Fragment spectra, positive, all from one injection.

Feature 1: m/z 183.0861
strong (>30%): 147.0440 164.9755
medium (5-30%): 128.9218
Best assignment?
Tentative composition C6H15O6+. Some main peaks are unassigned, so the spectrum may be mixed. Elutes at 757 s. Energy setting: 35.

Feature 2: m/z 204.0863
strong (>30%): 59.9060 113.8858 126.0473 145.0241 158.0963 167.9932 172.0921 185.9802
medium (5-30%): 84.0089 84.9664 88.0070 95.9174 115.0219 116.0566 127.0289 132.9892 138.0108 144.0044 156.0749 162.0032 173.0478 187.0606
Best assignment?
Precursor loses NH3 to 187.0606. Elutes at 769 s. Energy setting: 35.

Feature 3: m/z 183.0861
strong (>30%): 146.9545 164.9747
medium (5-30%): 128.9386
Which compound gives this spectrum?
Tentative composition C6H15O6+. Some main peaks are unassigned, so the spectrum may be mixed. Elutes at 796 s. Energy setting: 35.

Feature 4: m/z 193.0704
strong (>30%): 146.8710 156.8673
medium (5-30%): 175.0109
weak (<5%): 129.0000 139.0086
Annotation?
Tentative composition C7H13O6+. This scan alone may not settle the call. Some main peaks are unassigned, so the spectrum may be mixed. Elutes at 812 s. Energy setting: 35.

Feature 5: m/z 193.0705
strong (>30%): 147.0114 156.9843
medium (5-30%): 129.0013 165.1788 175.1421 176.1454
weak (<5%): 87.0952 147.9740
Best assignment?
Tentative composition C7H13O6+. This scan alone may not settle the call. Some main peaks are unassigned, so the spectrum may be mixed. Elutes at 858 s. Energy setting: 35.

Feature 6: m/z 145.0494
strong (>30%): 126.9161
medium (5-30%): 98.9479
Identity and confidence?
Tentative composition C6H9O4+. Some main peaks are unassigned, so the spectrum may be mixed. Elutes at 869 s. Energy setting: 35.

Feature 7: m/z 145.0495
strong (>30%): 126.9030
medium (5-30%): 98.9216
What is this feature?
Tentative composition C6H9O4+. This scan alone may not settle the call. Some main peaks are unassigned, so the spectrum may be mixed. Elutes at 872 s. Energy setting: 35.

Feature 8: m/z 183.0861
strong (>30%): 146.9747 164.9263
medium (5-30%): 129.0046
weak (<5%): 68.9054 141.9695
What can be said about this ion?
Tentative composition C6H15O6+. This scan alone may not settle the call. Some main peaks are unassigned, so the spectrum may be mixed. Elutes at 880 s. Energy setting: 35.

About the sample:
Listed for the study as a whole: Petroselinum crispum, blank sample
MS platform: LTQ-FT (Thermo Fisher Scientific)
Sample metadata: tissue: shoot; cultivar: Paramount; treatment: greenhouse grown; organism: Petroselinum crispum
Dataset: LC-MS analysis of parsley
